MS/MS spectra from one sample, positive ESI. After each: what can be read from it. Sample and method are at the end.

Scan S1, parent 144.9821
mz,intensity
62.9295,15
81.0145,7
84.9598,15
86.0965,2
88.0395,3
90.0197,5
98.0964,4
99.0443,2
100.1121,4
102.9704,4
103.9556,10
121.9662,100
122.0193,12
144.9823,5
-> Reads as inorganic or metal-containing ion. tR 5.9 min.

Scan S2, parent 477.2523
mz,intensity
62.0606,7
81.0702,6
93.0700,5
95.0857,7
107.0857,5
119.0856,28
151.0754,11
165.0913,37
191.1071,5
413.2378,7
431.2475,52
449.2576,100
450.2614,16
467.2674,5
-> Formula candidates: C32H33N2O2+ 0.21. Neutral losses: CO to 449.2576, CH2O2 to 431.2475. Fragments with one fitting formula: 119.0856 C9H11+, 107.0857 C8H11+, 95.0857 C7H11+, 81.0702 C6H9+, 62.0606 C2H8NO+. tR 5.7 min.

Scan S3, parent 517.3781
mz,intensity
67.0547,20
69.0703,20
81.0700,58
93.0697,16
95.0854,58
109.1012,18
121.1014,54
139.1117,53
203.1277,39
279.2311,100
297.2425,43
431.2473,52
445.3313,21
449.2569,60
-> Fragments with one fitting formula: 139.1117 C9H15O+, 121.1014 C9H13+, 109.1012 C8H13+, 95.0854 C7H11+, 93.0697 C7H9+, 81.0700 C6H9+, 69.0703 C5H9+, 67.0547 C5H7+. tR 5.9 min.

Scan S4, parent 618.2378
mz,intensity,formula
121.9462,5,
148.0040,100,
244.2079,7,
395.2551,29,
484.2472,13,
502.2607,12,C22H41NNaO10+
520.2699,24,C26H43NNaO6S+ loss of H2O4S
538.2808,6,C26H45NNaO7S+ loss of SO3
568.1880,6,
-> Tentatively 3-Sulfocholyltaurine, CC(CCC(=O)NCCS(=O)(=O)O)C1CCC2C3C(O)CC4CC(OS(=O)(=O)O)CCC4(C)C3CC(O)C12C or a related isomer (C26H45NO10S2, [M+Na]+). Likely class: Steroids and steroid derivatives. tR 5.9 min.
Candidates for C26H45NO10S2 [M+Na]+, with the chance of each: 3-Sulfocholyltaurine, CC(CCC(=O)NCCS(=O)(=O)O)C1CCC2C3C(O)CC4CC(OS(=O)(=O)O)CCC4(C)C3CC(O)C12C (14%); CC(CCC(=O)NCCS(=O)(=O)O)C1CCC2C3C(OS(=O)(=O)O)CC4CC(O)CCC4(C)C3CC(O)C12C (9%); CC(CCC(=O)NCCS(=O)(=O)O)C1CCC2C3C(OS(=O)(=O)O)C(O)C4CC(O)CCC4(C)C3CCC12C (7%); something else (70%)

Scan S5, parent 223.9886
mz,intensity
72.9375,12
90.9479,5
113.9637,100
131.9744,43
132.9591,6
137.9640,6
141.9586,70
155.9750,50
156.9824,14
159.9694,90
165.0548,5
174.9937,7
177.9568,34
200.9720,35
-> Reads as inorganic or metal-containing ion. tR 5.9 min.

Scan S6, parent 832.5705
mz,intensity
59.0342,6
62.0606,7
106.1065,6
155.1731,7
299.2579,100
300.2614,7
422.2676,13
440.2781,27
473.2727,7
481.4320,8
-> A weak lead: PC 38:5, C46H82NO8P, [M+Na]+. What was isolated is the M+2 isotope of that ion. tR 5.8 min.

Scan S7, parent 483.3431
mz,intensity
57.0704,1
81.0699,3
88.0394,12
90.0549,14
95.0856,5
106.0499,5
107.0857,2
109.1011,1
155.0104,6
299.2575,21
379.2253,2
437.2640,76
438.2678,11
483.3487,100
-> Fragments with one fitting formula: 106.0499 C3H8NO3+, 95.0856 C7H11+, 90.0549 C3H8NO2+, 88.0394 C3H6NO2+. tR 5.7 min.

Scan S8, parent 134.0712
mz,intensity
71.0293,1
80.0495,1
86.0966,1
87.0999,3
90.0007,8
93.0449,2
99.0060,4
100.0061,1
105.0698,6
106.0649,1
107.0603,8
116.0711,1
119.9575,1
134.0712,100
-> Ion C7H8N3+, likely [M+H]+ of C7H7N3; structure open. tR 5.9 min.

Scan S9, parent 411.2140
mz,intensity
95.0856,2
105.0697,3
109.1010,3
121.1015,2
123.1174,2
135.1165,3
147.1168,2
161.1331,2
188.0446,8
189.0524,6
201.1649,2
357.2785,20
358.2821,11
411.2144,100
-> Tentative composition C23H32NaO5+. This scan alone may not settle the call. tR 6.0 min.

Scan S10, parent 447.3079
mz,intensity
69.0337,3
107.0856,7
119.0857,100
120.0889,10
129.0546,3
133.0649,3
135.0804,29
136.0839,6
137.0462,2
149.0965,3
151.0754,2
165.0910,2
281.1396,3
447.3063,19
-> Fragments with one fitting formula: 135.0804 C9H11O+, 119.0857 C9H11+, 107.0856 C8H11+. tR 5.9 min.

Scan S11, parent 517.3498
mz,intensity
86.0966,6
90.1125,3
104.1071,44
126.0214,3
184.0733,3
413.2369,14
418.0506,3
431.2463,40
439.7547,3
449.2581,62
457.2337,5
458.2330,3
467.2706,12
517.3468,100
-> Fragments with one fitting formula: 104.1071 C5H14NO+, 86.0966 C5H12N+. tR 5.8 min.

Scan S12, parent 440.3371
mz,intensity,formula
57.0704,8,C4H9+
71.0859,8,C5H11+
81.0701,11,C6H9+
95.0856,13,C7H11+
159.1170,7,C12H15+
213.1642,8,C16H21+
227.1434,8,C16H19O+
299.2577,83,C18H35O3+
300.2609,11,
319.2424,11,
337.2527,15,C24H33O+
369.2793,100,C25H37O2+ loss of H9NO3
370.2829,15,
387.2898,34,C25H39O3+ loss of 2 H2O + NH3
-> [M+NH4]+ of C25H42O5; probably Cholic Acid, Methyl Ester, COC(=O)CCC(C)C1CCC2C3C(O)CC4CC(O)CCC4(C)C3CC(O)C12C or a near isomer. Likely class: Steroids and steroid derivatives. tR 5.7 min.
Candidates for C25H42O5 [M+NH4]+, with the chance of each: Cholic Acid, Methyl Ester, COC(=O)CCC(C)C1CCC2C3C(O)CC4CC(O)CCC4(C)C3CC(O)C12C (26%); CC(CC(C)C1CCC2C3C(O)CC4CC(O)CCC4(C)C3CC(O)C12C)C(=O)O (6%); COC(=O)CCC(C)C1CC(O)C2C3C(O)CC4CC(O)CCC4(C)C3CCC12C (3%); something else (65%)

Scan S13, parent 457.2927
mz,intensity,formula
81.0698,2,C6H9+
95.0856,6,C7H11+
107.0854,2,C8H11+
109.1012,2,C8H13+
119.0855,2,C9H11+
133.1011,2,C10H13+
149.0963,10,C10H13O+
165.0910,5,C10H13O2+
177.1635,2,C13H21+
189.1277,2,C13H17O+
285.2426,6,C17H33O3+
415.2809,6,C24H40NaO4+ loss of C2H2O
416.2840,5,
457.2917,100,C26H42NaO5+ (precursor)
-> Ion C26H42NaO5+, likely [M+Na]+ of C26H42O5; structure open. tR 5.8 min.

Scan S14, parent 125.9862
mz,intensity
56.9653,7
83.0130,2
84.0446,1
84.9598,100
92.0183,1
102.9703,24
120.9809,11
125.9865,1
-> Likely calcium adduct ion: CaC3H4NO2+. tR 5.8 min.

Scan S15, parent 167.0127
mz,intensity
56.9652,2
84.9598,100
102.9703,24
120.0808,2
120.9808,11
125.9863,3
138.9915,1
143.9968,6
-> Reads as inorganic or metal-containing ion. tR 6.0 min.

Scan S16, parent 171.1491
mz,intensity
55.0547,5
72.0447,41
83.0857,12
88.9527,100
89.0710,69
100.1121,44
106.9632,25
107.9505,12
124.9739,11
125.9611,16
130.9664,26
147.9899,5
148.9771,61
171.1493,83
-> Ion C9H19N2O+, likely [M+H]+ of C9H18N2O; structure open. tR 6.0 min.

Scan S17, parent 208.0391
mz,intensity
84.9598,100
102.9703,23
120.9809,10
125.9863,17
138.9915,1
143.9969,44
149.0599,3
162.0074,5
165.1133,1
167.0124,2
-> Likely calcium adduct ion: CaC7H10N3O2+. tR 5.9 min.

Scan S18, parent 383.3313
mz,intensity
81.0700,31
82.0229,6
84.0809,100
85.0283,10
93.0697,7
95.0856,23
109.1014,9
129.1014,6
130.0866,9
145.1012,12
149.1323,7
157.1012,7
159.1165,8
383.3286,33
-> Fragments with one fitting formula: 159.1165 C12H15+, 157.1012 C12H13+, 149.1323 C11H17+, 145.1012 C11H13+, 130.0866 C6H12NO2+, 109.1014 C8H13+, 95.0856 C7H11+, 93.0697 C7H9+, 85.0283 C4H5O2+, 84.0809 C5H10N+, 81.0700 C6H9+. tR 5.7 min.

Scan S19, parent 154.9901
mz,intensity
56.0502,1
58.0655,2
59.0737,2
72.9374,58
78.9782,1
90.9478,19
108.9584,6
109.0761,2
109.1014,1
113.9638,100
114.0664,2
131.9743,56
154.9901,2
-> Reads as inorganic or metal-containing ion. tR 6.0 min.

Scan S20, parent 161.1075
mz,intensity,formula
72.0813,6,C4H10N+ loss of C6H3N
75.9047,5,
81.0701,9,C6H9+ loss of C4H4N2
84.9602,6,
91.0543,5,C7H7+ loss of C3H6N2
105.0699,22,C8H9+ loss of C2H4N2
119.0855,23,C9H11+ loss of CH2N2
120.0558,10,
133.0758,9,C8H9N2+ loss of C2H4
133.1013,21,
134.0707,7,
161.1070,100,C10H13N2+ (precursor)
-> Tentative composition C10H13N2+. tR 5.7 min.
Candidates for C10H12N2 [M+H]+, with the chance of each: 1-(cyclopenten-1-yl)-3-diazocyclopentene, [N-]=[N+]=C1C=C(C2=CCCC2)CC1 (39%); 6-tert-butyl-1,4-diazacycloocta-2,3,5,7,8-pentaene, CC(C)(C)C1=CN=C=CN=C=C1 (11%); 3-methyl-9-methylidene-4H-diazecine, C=C1C=CC=CCC(C)=NN=C1 (10%); something else (40%)

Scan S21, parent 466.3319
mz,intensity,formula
75.0266,86,C3H7S+
92.0528,26,C3H10NS+
95.0857,13,C7H11+
107.0856,11,C8H11+
119.0857,10,C9H11+
121.1011,11,C9H13+
161.1329,11,C12H17+
215.1799,15,C16H23+
321.2589,12,C24H33+
339.2690,14,C24H35O+
413.3041,32,
430.3140,100,C27H44NOS+ loss of 2 H2O
431.3162,15,
448.3255,10,C27H46NO2S+ loss of H2O
-> Ion C27H48NO3S+, likely [M+H]+ of C27H47NO3S; structure open. Likely class: Steroids and steroid derivatives. tR 5.9 min.
Candidates for C27H47NO3S [M+H]+, with the chance of each: CSCCNC(=O)CCC(C)C1CCC2C3CCC4CC(O)CCC4(C)C3CC(O)C12C (16%); CSCCNC(=O)CCC(C)C1CCC2C3C(O)CC4CC(O)CCC4(C)C3CCC12C (11%); CSCCNC(=O)CCC(C)C1CCC2C3CC(O)C4CC(O)CCC4(C)C3CCC12C (in silico) (3%); something else (70%)

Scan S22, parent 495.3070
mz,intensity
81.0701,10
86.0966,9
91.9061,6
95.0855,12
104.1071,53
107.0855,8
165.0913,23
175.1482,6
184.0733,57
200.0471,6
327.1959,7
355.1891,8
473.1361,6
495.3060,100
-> Fragments with one fitting formula: 107.0855 C8H11+, 104.1071 C5H14NO+, 95.0855 C7H11+, 86.0966 C5H12N+, 81.0701 C6H9+. tR 6.0 min.

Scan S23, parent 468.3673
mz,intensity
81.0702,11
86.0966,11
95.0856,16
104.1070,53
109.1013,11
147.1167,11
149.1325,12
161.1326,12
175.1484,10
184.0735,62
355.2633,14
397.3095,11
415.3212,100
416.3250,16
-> Fragments with one fitting formula: 161.1326 C12H17+, 149.1325 C11H17+, 147.1167 C11H15+, 109.1013 C8H13+, 104.1070 C5H14NO+, 95.0856 C7H11+, 86.0966 C5H12N+, 81.0702 C6H9+. tR 5.6 min.

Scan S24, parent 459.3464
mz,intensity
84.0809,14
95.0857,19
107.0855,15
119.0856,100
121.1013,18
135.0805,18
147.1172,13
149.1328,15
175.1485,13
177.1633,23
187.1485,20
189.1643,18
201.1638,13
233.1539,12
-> Fragments with one fitting formula: 149.1328 C11H17+, 147.1172 C11H15+, 135.0805 C9H11O+, 121.1013 C9H13+, 119.0856 C9H11+, 107.0855 C8H11+, 95.0857 C7H11+, 84.0809 C5H10N+. tR 6.0 min.

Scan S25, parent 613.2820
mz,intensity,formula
126.0221,40,C2H8NO3S+
159.1175,9,C12H15+
199.1481,7,C15H19+
208.0640,15,C7H14NO4S+
209.1329,14,
213.1647,9,C16H21+
227.1437,15,C16H19O+
319.2423,23,
337.2524,46,
338.2552,7,
462.2676,100,
463.2684,15,
480.2781,31,
498.2875,16,
-> The ion is C26H49N2O10S2+. tR 5.7 min.

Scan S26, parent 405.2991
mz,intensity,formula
81.0701,9,C6H9+
95.0857,12,C7H11+
105.0703,10,C8H9+
107.0855,26,C8H11+
115.0758,7,C6H11O2+
147.1171,11,C11H15+
159.1168,9,C12H15+
213.1644,30,C16H21+
227.1803,11,C17H23+
319.2438,9,C24H31+ loss of CH10O4
337.2536,11,C24H33O+ loss of CH8O3
355.2633,8,C24H35O2+ loss of CH6O2
369.2798,100,C25H37O2+ loss of 2 H2O
387.2920,13,
-> The ion is C25H41O4+. This scan alone may not settle the call. tR 5.7 min.

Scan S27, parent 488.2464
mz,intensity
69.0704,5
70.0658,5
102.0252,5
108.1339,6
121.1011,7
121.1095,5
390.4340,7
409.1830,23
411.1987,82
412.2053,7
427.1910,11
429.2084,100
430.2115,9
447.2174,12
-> Fragments with one fitting formula: 121.1011 C9H13+, 70.0658 C4H8N+. tR 5.8 min.

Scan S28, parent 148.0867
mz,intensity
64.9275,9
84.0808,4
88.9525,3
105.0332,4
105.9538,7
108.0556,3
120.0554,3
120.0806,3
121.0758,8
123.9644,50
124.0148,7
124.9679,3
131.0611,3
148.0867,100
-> Tentative composition C8H10N3+. This scan alone may not settle the call. tR 5.9 min.

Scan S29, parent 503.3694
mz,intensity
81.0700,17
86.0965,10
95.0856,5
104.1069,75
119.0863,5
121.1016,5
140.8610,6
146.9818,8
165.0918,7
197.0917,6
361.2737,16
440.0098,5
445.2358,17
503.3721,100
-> Formula candidates: C26H51N2O7+ 0.34. Fragments with one fitting formula: 165.0918 C10H13O2+, 121.1016 C9H13+, 119.0863 C9H11+, 104.1069 C5H14NO+, 95.0856 C7H11+, 86.0965 C5H12N+, 81.0700 C6H9+. tR 5.9 min.
